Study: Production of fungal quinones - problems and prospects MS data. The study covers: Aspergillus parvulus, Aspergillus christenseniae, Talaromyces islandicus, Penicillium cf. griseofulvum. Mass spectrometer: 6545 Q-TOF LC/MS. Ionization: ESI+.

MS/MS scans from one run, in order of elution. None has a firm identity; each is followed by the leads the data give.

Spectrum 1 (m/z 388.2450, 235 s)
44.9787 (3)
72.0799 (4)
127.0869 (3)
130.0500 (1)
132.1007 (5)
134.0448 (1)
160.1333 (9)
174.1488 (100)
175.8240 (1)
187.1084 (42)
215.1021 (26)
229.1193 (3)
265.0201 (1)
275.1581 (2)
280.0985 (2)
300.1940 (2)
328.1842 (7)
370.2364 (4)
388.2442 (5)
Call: Candidate ion formulas, none certain: C18H34N3O6+, score 0.31. Small ions: 160.1333 C8H18NO2+.

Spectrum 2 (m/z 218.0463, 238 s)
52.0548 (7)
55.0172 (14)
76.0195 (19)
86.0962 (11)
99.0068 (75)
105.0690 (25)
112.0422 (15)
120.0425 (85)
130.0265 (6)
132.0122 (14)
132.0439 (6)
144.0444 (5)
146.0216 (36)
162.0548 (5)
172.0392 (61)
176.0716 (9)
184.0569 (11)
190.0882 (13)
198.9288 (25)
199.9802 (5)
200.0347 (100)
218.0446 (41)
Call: C11H8NO4+; most likely C11H7NO4 as [M+H]+. No structure assigned.

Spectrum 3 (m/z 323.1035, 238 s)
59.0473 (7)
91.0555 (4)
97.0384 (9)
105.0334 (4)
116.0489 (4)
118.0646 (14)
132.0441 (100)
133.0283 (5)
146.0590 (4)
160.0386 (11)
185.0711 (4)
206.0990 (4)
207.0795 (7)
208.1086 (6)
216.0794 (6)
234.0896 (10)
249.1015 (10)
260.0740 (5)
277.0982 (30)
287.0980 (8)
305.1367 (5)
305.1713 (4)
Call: C18H15N2O4+; most likely C18H14N2O4 as [M+H]+. No structure assigned. A better scan would help confirm this. (p = 0.75).
Fragment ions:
- 277.0982 C17H13N2O2+ (CH2O2 lost)
- 249.1015 C16H13N2O+ (C2H2O3 lost)
- 234.0896 C16H12NO+ (C2H3NO3 lost)
- 216.0794 C16H10N+
- 207.0795 C15H11O+
- 160.0386 C9H6NO2+
- 133.0283 C8H5O2+
- 132.0441 C8H6NO+
- 118.0646 C8H8N+
- 97.0384 C4H5N2O+

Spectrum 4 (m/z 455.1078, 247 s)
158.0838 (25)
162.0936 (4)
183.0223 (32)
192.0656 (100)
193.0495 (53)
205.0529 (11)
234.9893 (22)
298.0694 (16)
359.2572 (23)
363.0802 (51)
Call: C20H20N2NaO9+; most likely C20H20N2O9 as [M+Na]+. No structure assigned. Another ion of the same compound would help confirm this. (p = 0.78).
Fragment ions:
- 193.0495 C10H9O4+
- 192.0656 C10H10NO3+
- 158.0838 C10H10N2+•

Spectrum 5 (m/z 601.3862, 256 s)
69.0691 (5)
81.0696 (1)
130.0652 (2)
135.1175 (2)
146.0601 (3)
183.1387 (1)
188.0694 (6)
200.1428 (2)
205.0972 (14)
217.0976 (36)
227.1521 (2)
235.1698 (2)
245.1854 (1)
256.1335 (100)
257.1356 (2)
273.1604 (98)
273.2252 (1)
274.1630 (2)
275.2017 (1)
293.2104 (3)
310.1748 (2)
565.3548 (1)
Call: Candidate ion formulas, none certain: C34H53N2O7+, score 0.09. Small ions: 69.0691 C5H9+.

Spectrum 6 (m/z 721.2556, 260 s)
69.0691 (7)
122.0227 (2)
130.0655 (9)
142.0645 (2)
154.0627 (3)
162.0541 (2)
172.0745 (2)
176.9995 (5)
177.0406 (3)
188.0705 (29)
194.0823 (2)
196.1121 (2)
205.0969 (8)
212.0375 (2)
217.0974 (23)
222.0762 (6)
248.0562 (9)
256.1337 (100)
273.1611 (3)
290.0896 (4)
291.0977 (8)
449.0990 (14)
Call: Candidate ion formulas, none certain: C26H45N2O21+, score 0.20. Small ions: 130.0655 C9H8N+, 69.0691 C5H9+.

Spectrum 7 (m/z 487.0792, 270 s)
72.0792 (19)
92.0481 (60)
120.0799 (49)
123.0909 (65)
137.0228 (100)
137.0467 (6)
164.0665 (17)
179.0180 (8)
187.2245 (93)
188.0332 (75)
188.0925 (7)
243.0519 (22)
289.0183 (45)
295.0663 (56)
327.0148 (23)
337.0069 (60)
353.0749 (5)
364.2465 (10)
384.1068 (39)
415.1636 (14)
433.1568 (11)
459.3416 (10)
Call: C20H20N2NaO9S+; most likely C20H20N2O9S as [M+Na]+. No structure assigned. Another ion of the same compound would help confirm this. (p = 0.86).
Fragment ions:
- 188.0925 C8H14NO4+
- 188.0332 C10H6NO3+
- 179.0180 C5H7O7+
- 137.0228 C7H5O3+
- 123.0909 C7H11N2+
- 120.0799 C8H10N+

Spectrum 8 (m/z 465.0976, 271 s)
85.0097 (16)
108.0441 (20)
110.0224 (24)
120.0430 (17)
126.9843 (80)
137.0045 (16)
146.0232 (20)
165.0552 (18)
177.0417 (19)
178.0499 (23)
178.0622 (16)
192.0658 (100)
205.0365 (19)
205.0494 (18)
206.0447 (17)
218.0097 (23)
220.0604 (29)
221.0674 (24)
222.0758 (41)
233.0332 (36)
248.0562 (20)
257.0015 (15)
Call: C20H21N2O9S+; most likely C20H20N2O9S as [M+H]+. No structure assigned. A better scan would help confirm this. (p = 0.86).
Fragment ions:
- 248.0562 C12H10NO5+
- 222.0758 C11H12NO4+
- 221.0674 C11H11NO4+•
- 220.0604 C11H10NO4+
- 218.0097 C7H8NO5S+
- 206.0447 C10H8NO4+
- 205.0494 C11H9O4+
- 205.0365 C10H7NO4+•
- 192.0658 C10H10NO3+
- 178.0622 C10H10O3+•
- 178.0499 C9H8NO3+
- 177.0417 C9H7NO3+•
- 165.0552 C9H9O3+
- 137.0045 C7H5OS+
- 126.9843 C5H3O2S+
- 120.0430 C7H6NO+
- 110.0224 C5H4NO2+
- 108.0441 C6H6NO+
- 85.0097 C4H5S+

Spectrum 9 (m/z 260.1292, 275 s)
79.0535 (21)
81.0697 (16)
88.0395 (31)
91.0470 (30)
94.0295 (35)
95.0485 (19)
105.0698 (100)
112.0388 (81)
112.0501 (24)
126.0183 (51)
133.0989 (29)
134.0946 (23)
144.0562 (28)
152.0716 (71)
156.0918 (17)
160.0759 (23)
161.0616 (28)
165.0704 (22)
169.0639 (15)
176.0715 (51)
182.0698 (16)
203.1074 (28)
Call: C15H18NO3+; most likely C15H17NO3 as [M+H]+. No structure assigned. (p = 0.82).
Candidates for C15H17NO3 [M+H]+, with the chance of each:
- CC=CC=CC=C(C)C=CC(=O)C1=C(O)NCC1=O, p=0.44
- other, p=0.56
Fragment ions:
- 203.1074 C13H15O2+ (C2H3NO lost)
- 176.0715 C10H10NO2+ (C5H8O lost)
- 169.0639 C12H9O+ (C3H9NO2 lost)
- 165.0704 C13H9+ (C2H9NO3 lost)
- 160.0759 C10H10NO+
- 156.0918 C12H12+•
- 144.0562 C10H8O+•
- 126.0183 C5H4NO3+
- 112.0388 C5H6NO2+
- 105.0698 C8H9+
- 95.0485 C6H7O+
- 94.0295 C5H4NO+
- 88.0395 C3H6NO2+
- 81.0697 C6H9+
- 79.0535 C6H7+

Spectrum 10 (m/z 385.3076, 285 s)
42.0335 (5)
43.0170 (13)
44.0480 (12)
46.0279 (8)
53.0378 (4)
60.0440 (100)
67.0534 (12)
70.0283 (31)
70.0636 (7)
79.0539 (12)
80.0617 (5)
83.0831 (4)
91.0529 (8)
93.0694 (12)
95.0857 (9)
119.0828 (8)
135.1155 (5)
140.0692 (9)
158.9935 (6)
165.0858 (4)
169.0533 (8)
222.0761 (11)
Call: C21H41N2O4+; most likely C21H37NO4 as [M+NH4]+. No structure assigned. (p = 0.74).
Fragment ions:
- 165.0858 C5H13N2O4+
- 140.0692 C7H10NO2+
- 135.1155 C10H15+
- 95.0857 C7H11+
- 93.0694 C7H9+
- 79.0539 C6H7+
- 70.0283 C3H4NO+
- 67.0534 C5H7+
- 60.0440 C2H6NO+
- 53.0378 C4H5+
- 46.0279 CH4NO+
- 43.0170 C2H3O+
- 42.0335 C2H4N+

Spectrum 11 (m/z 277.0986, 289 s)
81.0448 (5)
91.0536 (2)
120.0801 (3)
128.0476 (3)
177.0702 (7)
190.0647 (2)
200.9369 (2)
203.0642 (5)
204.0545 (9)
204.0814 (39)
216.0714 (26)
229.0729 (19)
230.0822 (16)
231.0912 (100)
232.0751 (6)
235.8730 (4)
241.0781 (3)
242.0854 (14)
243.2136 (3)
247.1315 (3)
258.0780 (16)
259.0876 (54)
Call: C17H13N2O2+; most likely C17H12N2O2 as [M+H]+. No structure assigned. (p = 0.89).
Fragment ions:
- 259.0876 C17H11N2O+ (H2O lost)
- 258.0780 C17H10N2O+•
- 232.0751 C16H10NO+ (CH3NO lost)
- 231.0912 C16H11N2+ (CH2O2 lost)
- 230.0822 C16H10N2+•
- 204.0814 C15H10N+ (C2H3NO2 lost)
- 177.0702 C14H9+
- 81.0448 C4H5N2+

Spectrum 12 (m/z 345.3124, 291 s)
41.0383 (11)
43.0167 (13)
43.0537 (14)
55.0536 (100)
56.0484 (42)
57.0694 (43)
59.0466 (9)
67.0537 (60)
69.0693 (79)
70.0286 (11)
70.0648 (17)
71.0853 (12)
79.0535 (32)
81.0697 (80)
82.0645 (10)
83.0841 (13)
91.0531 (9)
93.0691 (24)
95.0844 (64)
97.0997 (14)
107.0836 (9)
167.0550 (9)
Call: Candidate ion formulas, none certain: C19H41N2O3+, score 0.48. Small ions: 93.0691 C7H9+, 82.0645 C5H8N+, 81.0697 C6H9+, 79.0535 C6H7+, 71.0853 C5H11+, 70.0648 C4H8N+, 70.0286 C3H4NO+, 69.0693 C5H9+, 67.0537 C5H7+, 57.0694 C4H9+, 56.0484 C3H6N+, 55.0536 C4H7+, 43.0537 C3H7+, 43.0167 C2H3O+, 41.0383 C3H5+. Often a marker: 70.0648 (proline immonium); isomers are possible.

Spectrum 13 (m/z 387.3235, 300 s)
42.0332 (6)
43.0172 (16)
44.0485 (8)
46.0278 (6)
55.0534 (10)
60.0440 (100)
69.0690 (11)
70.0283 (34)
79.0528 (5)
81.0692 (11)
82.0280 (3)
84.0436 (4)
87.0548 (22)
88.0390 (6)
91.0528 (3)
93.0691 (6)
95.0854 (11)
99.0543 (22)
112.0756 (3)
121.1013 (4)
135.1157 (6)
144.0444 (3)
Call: Tentative composition C21H43N2O4+. (p = 0.53).
Fragment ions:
- 135.1157 C10H15+
- 121.1013 C9H13+
- 99.0543 C4H7N2O+
- 95.0854 C7H11+
- 93.0691 C7H9+
- 88.0390 C3H6NO2+
- 87.0548 C3H7N2O+
- 81.0692 C6H9+
- 70.0283 C3H4NO+
- 69.0690 C5H9+
- 60.0440 C2H6NO+
- 55.0534 C4H7+
- 46.0278 CH4NO+
- 44.0485 C2H6N+
- 43.0172 C2H3O+
- 42.0332 C2H4N+

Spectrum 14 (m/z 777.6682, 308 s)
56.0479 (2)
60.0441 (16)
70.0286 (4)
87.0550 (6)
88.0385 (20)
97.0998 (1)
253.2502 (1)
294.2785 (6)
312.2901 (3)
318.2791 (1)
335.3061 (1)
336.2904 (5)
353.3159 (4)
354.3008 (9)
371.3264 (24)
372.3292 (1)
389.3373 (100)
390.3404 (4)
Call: Possibly a dimer of the ion at 389.3373. Small ions: 88.0385 C3H6NO2+, 87.0550 C3H7N2O+, 60.0441 C2H6NO+.

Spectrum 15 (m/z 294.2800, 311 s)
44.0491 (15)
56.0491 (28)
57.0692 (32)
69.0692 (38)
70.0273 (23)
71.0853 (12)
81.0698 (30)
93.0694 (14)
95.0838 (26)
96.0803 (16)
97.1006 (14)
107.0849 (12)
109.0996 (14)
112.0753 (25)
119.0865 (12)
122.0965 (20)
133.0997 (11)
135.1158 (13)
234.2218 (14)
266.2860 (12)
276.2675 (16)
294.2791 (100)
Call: C19H36NO+; most likely C19H35NO as [M+H]+. No structure assigned. (p = 0.70).
Fragment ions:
- 294.2791 C19H36NO+ precursor
- 276.2675 C19H34N+ (H2O lost)
- 234.2218 C16H28N+ (C3H8O lost)
- 135.1158 C10H15+
- 122.0965 C8H12N+
- 112.0753 C6H10NO+
- 107.0849 C8H11+
- 97.1006 C7H13+
- 96.0803 C6H10N+
- 93.0694 C7H9+
- 81.0698 C6H9+
- 71.0853 C5H11+
- 69.0692 C5H9+
- 57.0692 C4H9+
- 56.0491 C3H6N+
- 44.0491 C2H6N+

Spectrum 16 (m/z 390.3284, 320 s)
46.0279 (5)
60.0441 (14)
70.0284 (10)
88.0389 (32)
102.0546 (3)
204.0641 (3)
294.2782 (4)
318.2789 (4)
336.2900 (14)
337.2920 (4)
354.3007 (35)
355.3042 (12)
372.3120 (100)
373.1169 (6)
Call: Small ions: 88.0389 C3H6NO2+, 70.0284 C3H4NO+, 60.0441 C2H6NO+.

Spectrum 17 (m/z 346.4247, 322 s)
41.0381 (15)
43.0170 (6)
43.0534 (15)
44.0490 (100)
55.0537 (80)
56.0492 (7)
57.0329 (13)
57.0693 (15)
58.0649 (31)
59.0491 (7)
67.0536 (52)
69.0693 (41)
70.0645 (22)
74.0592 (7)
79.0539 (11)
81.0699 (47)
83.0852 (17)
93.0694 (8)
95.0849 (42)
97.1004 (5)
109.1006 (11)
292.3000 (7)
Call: Small ions: 109.1006 C8H13+, 97.1004 C7H13+, 95.0849 C7H11+, 93.0694 C7H9+, 83.0852 C6H11+, 81.0699 C6H9+, 79.0539 C6H7+, 74.0592 C3H8NO+, 70.0645 C4H8N+, 69.0693 C5H9+, 67.0536 C5H7+, 59.0491 C3H7O+, 58.0649 C3H8N+, 57.0693 C4H9+, 57.0329 C3H5O+, 56.0492 C3H6N+, 55.0537 C4H7+, 44.0490 C2H6N+, 43.0534 C3H7+, 43.0170 C2H3O+, 41.0381 C3H5+. Often a marker: 70.0645 (proline immonium); isomers are possible.

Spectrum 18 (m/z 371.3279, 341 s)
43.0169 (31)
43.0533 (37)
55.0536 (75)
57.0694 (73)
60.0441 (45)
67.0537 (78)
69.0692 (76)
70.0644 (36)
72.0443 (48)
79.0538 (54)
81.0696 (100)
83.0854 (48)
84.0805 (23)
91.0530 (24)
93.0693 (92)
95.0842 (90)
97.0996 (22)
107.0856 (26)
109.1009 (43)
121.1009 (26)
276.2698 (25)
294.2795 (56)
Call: Composition C21H43N2O3+; not identified further. A better scan would help confirm this. (p = 0.98).
Fragment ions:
- 294.2795 C19H36NO+ (C2H7NO2 lost)
- 276.2698 C19H34N+ (C2H9NO3 lost)
- 121.1009 C9H13+
- 109.1009 C8H13+
- 107.0856 C8H11+
- 95.0842 C7H11+
- 93.0693 C7H9+
- 91.0530 C7H7+
- 84.0805 C5H10N+
- 83.0854 C6H11+
- 81.0696 C6H9+
- 79.0538 C6H7+
- 72.0443 C3H6NO+
- 70.0644 C4H8N+
- 69.0692 C5H9+
- 67.0537 C5H7+
- 60.0441 C2H6NO+
- 57.0694 C4H9+
- 55.0536 C4H7+
- 43.0533 C3H7+
- 43.0169 C2H3O+

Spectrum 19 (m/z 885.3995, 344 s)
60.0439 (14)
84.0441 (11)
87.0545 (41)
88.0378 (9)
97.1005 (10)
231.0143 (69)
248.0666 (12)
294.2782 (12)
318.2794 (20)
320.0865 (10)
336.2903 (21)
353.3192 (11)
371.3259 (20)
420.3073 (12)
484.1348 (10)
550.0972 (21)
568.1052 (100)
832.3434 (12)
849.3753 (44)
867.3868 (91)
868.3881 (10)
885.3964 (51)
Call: Neutral losses: H2O to 867.3868, 2 H2O to 849.3753. Small ions: 97.1005 C7H13+, 87.0545 C3H7N2O+, 84.0441 C4H6NO+, 60.0439 C2H6NO+.

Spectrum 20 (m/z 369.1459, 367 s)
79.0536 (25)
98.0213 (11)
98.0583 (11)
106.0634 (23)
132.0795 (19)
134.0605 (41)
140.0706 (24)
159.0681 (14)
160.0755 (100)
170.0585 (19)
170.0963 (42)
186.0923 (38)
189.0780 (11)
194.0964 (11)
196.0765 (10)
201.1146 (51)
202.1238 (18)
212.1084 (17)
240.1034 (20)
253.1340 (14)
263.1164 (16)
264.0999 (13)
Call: C20H21N2O5+; most likely C20H20N2O5 as [M+H]+. No structure assigned. (p = 0.76).
Fragment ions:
- 264.0999 C17H14NO2+
- 263.1164 C17H15N2O+
- 253.1340 C16H17N2O+
- 201.1146 C13H15NO+•
- 196.0765 C13H10NO+
- 194.0964 C14H12N+
- 189.0780 C11H11NO2+•
- 170.0963 C12H12N+
- 170.0585 C11H8NO+
- 160.0755 C10H10NO+
- 159.0681 C10H9NO+•
- 140.0706 C7H10NO2+
- 134.0605 C8H8NO+
- 132.0795 C9H10N+
- 79.0536 C6H7+

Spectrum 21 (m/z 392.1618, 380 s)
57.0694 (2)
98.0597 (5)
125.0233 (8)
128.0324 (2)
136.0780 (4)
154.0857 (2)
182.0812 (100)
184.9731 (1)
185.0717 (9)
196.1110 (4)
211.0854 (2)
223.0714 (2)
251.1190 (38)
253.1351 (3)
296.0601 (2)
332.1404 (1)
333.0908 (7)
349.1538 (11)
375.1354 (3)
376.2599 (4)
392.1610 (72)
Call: Tentative composition C22H22N3O4+. (p = 0.50).
Fragment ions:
- 392.1610 C22H22N3O4+ precursor
- 349.1538 C21H21N2O3+ (HNCO lost)
- 251.1190 C16H15N2O+
- 185.0717 C11H9N2O+
- 182.0812 C9H12NO3+
- 125.0233 C6H5O3+
- 98.0597 C5H8NO+

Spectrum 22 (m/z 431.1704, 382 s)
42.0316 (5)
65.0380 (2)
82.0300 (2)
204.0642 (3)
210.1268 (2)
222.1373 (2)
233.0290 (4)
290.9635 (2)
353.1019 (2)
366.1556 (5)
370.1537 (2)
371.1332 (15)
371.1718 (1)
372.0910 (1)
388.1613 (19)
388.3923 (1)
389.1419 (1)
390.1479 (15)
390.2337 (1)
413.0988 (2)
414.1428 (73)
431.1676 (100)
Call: Candidate ion formulas, none certain: C22H24N4NaO4+, score 0.24. Neutral losses: NH3 to 414.1428, HNCO to 388.1613.
